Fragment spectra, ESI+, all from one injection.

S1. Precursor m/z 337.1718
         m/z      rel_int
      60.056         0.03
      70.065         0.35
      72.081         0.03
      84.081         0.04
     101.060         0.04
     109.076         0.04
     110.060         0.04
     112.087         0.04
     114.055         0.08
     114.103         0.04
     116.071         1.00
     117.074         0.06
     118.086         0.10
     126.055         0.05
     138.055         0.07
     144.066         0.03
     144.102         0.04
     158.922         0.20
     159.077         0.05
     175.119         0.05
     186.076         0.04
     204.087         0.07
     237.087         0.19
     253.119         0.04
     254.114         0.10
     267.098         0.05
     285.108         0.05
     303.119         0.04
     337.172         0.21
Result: Candidate ion formulas, none certain: C12H25N4O7+ 0.74. If right, neutral C12H24N4O7, [M+H]+. Assuming C12H25N4O7+: peaks explained: 254.114 C11H16N3O4+, 237.087 C11H13N2O4+, 204.087 C8H14NO5+, 186.076 C8H12NO4+, 175.119 C6H15N4O2+, 159.077 C6H11N2O3+, 138.055 C7H8NO2+, 126.055 C6H8NO2+, 118.086 C5H12NO2+, 116.071 C5H10NO2+, 114.055 C5H8NO2+, 112.087 C5H10N3+, 109.076 C6H9N2+, 101.060 C5H9O2+, 84.081 C5H10N+, 70.065 C4H8N+. Retention 0.2 min.

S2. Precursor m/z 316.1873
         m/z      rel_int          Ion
      70.065         0.16     C4H8N+
      72.081         0.37    C4H10N+
      74.060         0.05    C3H8NO+
      84.045         0.07    C4H6NO+
      84.081         0.07    C5H10N+
      86.097         0.91    C5H12N+
     100.076         0.10   C5H10NO+
     101.060         0.06    C5H9O2+
     102.055         0.04
     116.071         1.00  C5H10NO2+
     117.074         0.05
     126.092         0.04   C7H12NO+
     128.107         0.20   C7H14NO+
     129.066         0.05  C5H9N2O2+
     130.050         0.08   C5H8NO3+
     138.092         0.04   C8H12NO+
     143.118         0.42  C7H15N2O+
     144.102         0.07  C7H14NO2+
     148.061         0.19  C5H10NO4+
     155.118         0.04  C8H15N2O+
     157.134         0.10  C8H17N2O+
     171.113         0.09 C8H15N2O2+
     173.129         0.24 C8H17N2O2+
     183.113         0.09 C9H15N2O2+
     185.165         0.06 C10H21N2O+
     196.145         0.07 C10H18N3O+
     197.129         0.22 C10H17N2O2+
     199.087         0.05 C12H11N2O+
     200.140         0.12 C9H18N3O2+
     201.124         0.27 C9H17N2O3+
     205.082         0.09 C7H13N2O5+
     215.139         0.08 C10H19N2O3+
     217.119         0.07 C9H17N2O4+
     225.124         0.08 C11H17N2O3+
     229.118         0.10 C10H17N2O4+
     287.197         0.04
Result: Tentative composition C14H26N3O5+. This ion alone may not settle the call. Confidence 0.84. Retention 0.5 min.

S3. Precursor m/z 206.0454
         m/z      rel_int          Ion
      64.958         0.05
      72.081         0.07
      73.029         0.06
      76.076         0.10
      80.050         0.16
      81.034         0.05     C5H5O+
      81.045         0.08
      84.960         0.07
      87.044         0.09
      91.892         0.06
      93.070         0.07
      97.065         0.07
     100.076         0.06
     101.060         0.06
     107.061         0.06
     108.045         1.00    C6H6NO+
     111.081         0.18
     120.081         0.08
     129.091         0.05
     130.169         0.05
     135.092         0.07
     139.075         0.06
     142.050         0.07
     147.081         0.09
     149.097         0.09
     153.091         0.10
     154.138         0.06
     160.040         0.07   C9H6NO2+
     161.096         0.06
     171.066         0.09
     171.102         0.11
     178.050         0.18   C9H8NO3+
     188.082         0.09
     189.103         0.10
     189.112         0.10
     206.046         0.33  precursor
Result: The ion is C10H8NO4+. A better scan would help confirm this. Confidence 0.96. Retention 0.8 min.

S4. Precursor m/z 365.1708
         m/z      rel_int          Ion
      55.055         0.07      C4H7+
      70.065         0.10     C4H8N+
      72.081         0.06    C4H10N+
      83.049         0.03     C5H7O+
      84.081         0.10    C5H10N+
      85.065         0.03     C5H9O+
      86.097         0.07    C5H12N+
      94.065         0.03     C6H8N+
      95.049         0.03     C6H7O+
      99.044         0.03    C5H7O2+
     101.060         0.07    C5H9O2+
     112.087         0.02
     116.071         0.12  C5H10NO2+
     120.081         0.08    C8H10N+
     122.060         0.04    C7H8NO+
     130.087         0.05  C6H12NO2+
     135.055         0.10   C7H7N2O+
     136.076         0.07   C8H10NO+
     138.053         0.14
     165.091         0.02  C10H13O2+
     169.123         0.02  C10H17O2+
     177.103         0.03 C10H13N2O+
     180.102         0.06 C10H14NO2+
     202.123         0.03  C13H16NO+
     207.113         0.04 C11H15N2O2+
     219.113         0.03 C12H15N2O2+
     221.129         0.09 C12H17N2O2+
     235.108         0.10 C12H15N2O3+
     240.123         0.04 C12H18NO4+
     265.118         0.05 C13H17N2O4+
     267.168         0.14
     319.165         0.16 C17H23N2O4+
     333.146         0.02 C17H21N2O5+
     347.160         0.05 C18H23N2O5+
     348.202         0.02
     365.171         1.00  precursor
Result: Tentative composition C18H25N2O6+. Confidence 0.63. Retention 2.4 min.

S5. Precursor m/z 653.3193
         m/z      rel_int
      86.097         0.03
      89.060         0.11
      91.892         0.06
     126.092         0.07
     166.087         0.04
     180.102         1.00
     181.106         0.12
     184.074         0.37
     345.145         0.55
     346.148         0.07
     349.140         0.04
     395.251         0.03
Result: Low-mass fragments fit 126.092 C7H12NO+, 89.060 C4H9O2+. Retention 3.5 min.

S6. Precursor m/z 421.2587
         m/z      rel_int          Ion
      69.070         0.17      C5H9+
      81.070         0.12      C6H9+
      83.086         0.25     C6H11+
      95.086         0.17     C7H11+
      97.101         0.22     C7H13+
     107.086         0.13     C8H11+
     109.102         0.13     C8H13+
     111.081         0.12    C7H11O+
     121.102         0.13     C9H13+
     125.060         0.19    C7H9O2+
     125.096         0.43    C8H13O+
     133.102         0.16    C10H13+
     139.076         0.12   C8H11O2+
     143.071         0.37   C7H11O3+
     145.102         0.12    C11H13+
     147.117         0.12    C11H15+
     171.102         0.11   C9H15O3+
     175.097         0.13   C8H15O4+
     180.102         0.91
     189.113         0.36   C9H17O4+
     199.097         0.18  C10H15O4+
     213.112         0.27  C11H17O4+
     217.107         0.49  C10H17O5+
     227.128         0.94  C12H19O4+
     231.123         0.29  C11H19O5+
     245.139         1.00  C12H21O5+
     293.227         0.16    C22H29+
     295.145         0.14
     296.149         0.14
     321.222         0.27   C23H29O+
     339.232         0.42  C23H31O2+
     340.236         0.12
     357.244         0.15  C23H33O3+
     387.202         0.45
     403.249         0.15  C24H35O5+
     421.255         0.22  precursor
Result: C24H37O6+; most likely C24H36O6 as [M+H]+. No structure assigned. Confidence 0.79. Retention 3.6 min.

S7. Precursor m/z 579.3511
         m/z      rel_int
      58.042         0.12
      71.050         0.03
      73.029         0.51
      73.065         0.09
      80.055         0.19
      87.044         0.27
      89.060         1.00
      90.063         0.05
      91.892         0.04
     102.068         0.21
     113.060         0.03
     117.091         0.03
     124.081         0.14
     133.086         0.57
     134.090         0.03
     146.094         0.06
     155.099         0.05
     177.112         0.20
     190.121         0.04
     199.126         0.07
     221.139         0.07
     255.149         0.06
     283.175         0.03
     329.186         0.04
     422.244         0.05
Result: Low-mass fragments fit 133.086 C6H13O3+, 89.060 C4H9O2+, 87.044 C4H7O2+, 73.065 C4H9O+, 73.029 C3H5O2+. Often a marker: 133.086 (polyethylene glycol unit), 89.060 (polyethylene glycol unit); isomers are possible. Retention 3.8 min.

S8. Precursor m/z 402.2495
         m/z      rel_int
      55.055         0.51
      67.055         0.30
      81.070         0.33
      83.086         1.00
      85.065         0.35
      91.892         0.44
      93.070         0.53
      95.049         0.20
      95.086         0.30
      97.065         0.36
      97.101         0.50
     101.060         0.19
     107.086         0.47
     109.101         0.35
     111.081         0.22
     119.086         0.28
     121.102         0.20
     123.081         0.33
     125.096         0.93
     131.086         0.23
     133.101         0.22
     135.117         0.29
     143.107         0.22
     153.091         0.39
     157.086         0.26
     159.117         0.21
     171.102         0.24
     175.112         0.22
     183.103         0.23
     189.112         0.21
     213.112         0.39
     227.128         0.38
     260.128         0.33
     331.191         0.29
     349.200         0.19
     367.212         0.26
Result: Mass differences fit H2O + NH3 to 367.212. Candidate ion formulas, none certain: C20H36NO7+ 0.72. If right, neutral C20H32O7, [M+NH4]+. Assuming C20H36NO7+: fragment formulas: 367.212 C20H31O6+, 331.191 C20H27O4+, 227.128 C12H19O4+, 213.112 C11H17O4+, 189.112 C9H17O4+, 183.103 C10H15O3+, 175.112 C12H15O+, 171.102 C9H15O3+, 159.117 C12H15+, 157.086 C8H13O3+, 153.091 C9H13O2+, 143.107 C8H15O2+, 135.117 C10H15+, 133.101 C10H13+, 131.086 C10H11+, 125.096 C8H13O+, 123.081 C8H11O+, 121.102 C9H13+, 119.086 C9H11+, 111.081 C7H11O+, 109.101 C8H13+, 107.086 C8H11+, 101.060 C5H9O2+, 97.101 C7H13+, 97.065 C6H9O+, 95.086 C7H11+, 95.049 C6H7O+, 93.070 C7H9+, 85.065 C5H9O+, 83.086 C6H11+, 81.070 C6H9+, 67.055 C5H7+, 55.055 C4H7+. Retention 3.9 min.

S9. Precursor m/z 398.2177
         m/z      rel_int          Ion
      67.055         0.12      C5H7+
      79.054         0.10      C6H7+
      81.070         0.19      C6H9+
      84.081         0.36    C5H10N+
      91.892         0.14
      93.070         0.15      C7H9+
      95.086         0.23     C7H11+
      97.065         0.15     C6H9O+
      99.044         0.11    C5H7O2+
      99.081         0.15    C6H11O+
     107.049         0.39     C7H7O+
     108.081         0.17    C7H10N+
     109.101         0.22     C8H13+
     123.081         0.11    C8H11O+
     126.092         0.15   C7H12NO+
     139.076         0.14   C8H11O2+
     143.107         0.11   C8H15O2+
     147.044         0.10    C9H7O2+
     147.117         0.20    C11H15+
     149.097         0.11   C10H13O+
     159.044         1.00   C10H7O2+
     160.048         0.12
     168.102         0.93  C9H14NO2+
     179.107         0.10  C11H15O2+
     200.129         0.12 C10H18NO3+
     229.122         0.13
     257.117         0.14
     274.145         0.14
     275.128         0.59
     275.176         0.19
     276.132         0.10
     293.186         0.44
     293.222         0.10
     325.217         0.10
     327.196         0.12
     345.207         0.13
Result: Tentative composition C20H32NO7+. Confidence 0.60. Retention 3.9 min.

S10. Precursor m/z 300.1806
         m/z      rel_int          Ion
      55.018         0.15     C3H3O+
      69.070         0.10      C5H9+
      72.045         0.14    C3H6NO+
      79.055         0.11      C6H7+
      81.070         0.13      C6H9+
      89.060         0.29    C4H9O2+
      90.055         1.00   C3H8NO2+
      93.070         0.10      C7H9+
      95.086         0.28     C7H11+
      97.065         0.18     C6H9O+
      99.044         0.25    C5H7O2+
      99.081         0.15    C6H11O+
     101.060         0.11    C5H9O2+
     105.070         0.11      C8H9+
     107.086         0.26     C8H11+
     109.065         0.12     C7H9O+
     109.102         0.20     C8H13+
     113.060         0.10    C6H9O2+
     119.086         0.11     C9H11+
     121.102         0.22     C9H13+
     123.081         0.16    C8H11O+
     125.097         0.13    C8H13O+
     131.086         0.12    C10H11+
     133.102         0.23    C10H13+
     147.117         0.23    C11H15+
     165.128         0.11   C11H17O+
     167.107         0.13  C10H15O2+
     175.112         0.14   C12H15O+
     193.123         0.20  C12H17O2+
     210.150         0.15 C12H20NO2+
     261.110         0.55
     264.160         0.26 C15H22NO3+
     265.180         0.17
     282.171         0.24 C15H24NO4+
     283.174         0.12
     300.183         0.13  precursor
Result: Tentative composition C15H26NO5+. Confidence 0.85. Retention 4.0 min.

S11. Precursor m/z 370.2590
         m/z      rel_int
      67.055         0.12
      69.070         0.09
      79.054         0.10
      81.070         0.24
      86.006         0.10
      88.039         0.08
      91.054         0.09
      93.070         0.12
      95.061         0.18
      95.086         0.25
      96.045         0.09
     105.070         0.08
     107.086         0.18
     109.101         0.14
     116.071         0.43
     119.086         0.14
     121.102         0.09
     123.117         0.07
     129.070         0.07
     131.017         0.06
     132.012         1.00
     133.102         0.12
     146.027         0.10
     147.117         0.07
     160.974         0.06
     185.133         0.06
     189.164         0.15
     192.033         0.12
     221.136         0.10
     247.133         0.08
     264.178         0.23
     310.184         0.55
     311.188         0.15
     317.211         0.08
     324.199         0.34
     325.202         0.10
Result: Tentative composition C20H36NO5+. A better scan would help confirm this. Retention 4.3 min.

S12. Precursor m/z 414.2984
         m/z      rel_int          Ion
      67.055         0.29      C5H7+
      81.070         0.47      C6H9+
      84.036         0.23
      91.892         0.59
      95.086         0.58     C7H11+
     101.060         0.34    C5H9O2+
     107.086         0.47     C8H11+
     109.101         0.38     C8H13+
     119.086         0.93     C9H11+
     123.080         0.41    C8H11O+
     126.855         0.28
     131.086         0.29    C10H11+
     137.096         0.34    C9H13O+
     147.080         0.27   C10H11O+
     149.096         0.47   C10H13O+
     149.133         0.35    C11H17+
     161.133         0.43    C12H17+
     175.148         0.29    C13H19+
     193.123         0.32  C12H17O2+
     361.238         0.38
     414.295         1.00  precursor
Result: Tentatively CC(CCC(N)=O)C1CCC2C3CCC4CC(O)CCC4(C)C3CC(O)C12C or a related isomer (C24H41NO3, [M+Na]+). This ion alone may not settle the call. Confidence 0.52. Retention 4.5 min.

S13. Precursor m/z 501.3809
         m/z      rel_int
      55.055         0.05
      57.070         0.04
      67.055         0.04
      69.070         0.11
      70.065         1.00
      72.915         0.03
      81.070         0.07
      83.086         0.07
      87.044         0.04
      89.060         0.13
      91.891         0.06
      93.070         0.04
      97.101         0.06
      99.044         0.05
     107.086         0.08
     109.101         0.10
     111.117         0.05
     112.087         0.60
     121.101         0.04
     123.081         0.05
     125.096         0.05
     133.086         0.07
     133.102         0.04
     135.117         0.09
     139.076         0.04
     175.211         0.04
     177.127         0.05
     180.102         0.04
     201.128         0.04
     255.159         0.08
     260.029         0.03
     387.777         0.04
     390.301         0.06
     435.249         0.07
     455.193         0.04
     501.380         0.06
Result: Low-mass fragments fit 135.117 C10H15+, 133.086 C6H13O3+, 125.096 C8H13O+, 112.087 C5H10N3+, 109.101 C8H13+, 107.086 C8H11+, 99.044 C5H7O2+, 97.101 C7H13+, 89.060 C4H9O2+, 83.086 C6H11+, 81.070 C6H9+, 70.065 C4H8N+, 69.070 C5H9+, 55.055 C4H7+. Often a marker: 70.065 (proline immonium); isomers are possible. Candidate ion formulas, none certain: C29H49N4O3+ 0.19. Retention 4.5 min.

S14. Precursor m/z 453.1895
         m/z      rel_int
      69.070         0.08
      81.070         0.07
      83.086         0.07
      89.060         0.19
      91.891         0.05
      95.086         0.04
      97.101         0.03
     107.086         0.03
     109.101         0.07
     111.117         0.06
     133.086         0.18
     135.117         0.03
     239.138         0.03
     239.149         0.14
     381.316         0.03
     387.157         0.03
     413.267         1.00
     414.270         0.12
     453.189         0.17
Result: Low-mass fragments fit 133.086 C6H13O3+, 111.117 C8H15+, 109.101 C8H13+, 89.060 C4H9O2+, 83.086 C6H11+, 81.070 C6H9+, 69.070 C5H9+. Often a marker: 133.086 (polyethylene glycol unit), 89.060 (polyethylene glycol unit); isomers are possible. Retention 4.7 min.

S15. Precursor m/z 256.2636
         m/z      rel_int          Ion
      55.055         0.17      C4H7+
      57.070         0.08      C4H9+
      67.055         0.43      C5H7+
      69.070         0.49      C5H9+
      81.070         0.75      C6H9+
      83.086         0.47     C6H11+
      89.060         0.15
      91.890         0.12
      91.893         0.11
      95.049         0.09
      95.086         1.00     C7H11+
      96.089         0.13
      97.101         0.50     C7H13+
      99.081         0.09    C6H11O+
     105.070         0.10
     107.086         0.09     C8H11+
     109.101         0.74     C8H13+
     111.117         0.14     C8H15+
     120.987         0.08
     121.102         0.14     C9H13+
     123.117         0.17     C9H15+
     125.097         0.07    C8H13O+
     133.102         0.08
     135.117         0.17    C10H15+
     137.133         0.10    C10H17+
     139.112         0.12    C9H15O+
     147.117         0.09
     163.076         0.10
     203.180         0.15
     221.191         0.13
     232.928         0.08
     238.253         0.23   C16H32N+
     239.149         0.11
     239.201         0.10
     240.097         0.60
     256.264         0.50  precursor
Result: C16H34NO+; most likely C16H33NO as [M+H]+. No structure assigned. Confidence 0.73. Retention 4.8 min.
Possible structures (probability): Palmitamide, CCCCCCCCCCCCCCCC(N)=O as [M+H]+ 30%; hexadec-9-en-2-one, CCCCCCC=CCCCCCCC(C)=O as [M+NH4]+ 3%; something else 67%

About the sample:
Sample origin: Homo sapiens
Acquired on: Q Exactive
Study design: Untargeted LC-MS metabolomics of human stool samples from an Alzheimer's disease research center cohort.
Run details: material: stool
Project: U19 Stanford ADRC Samples
MassIVE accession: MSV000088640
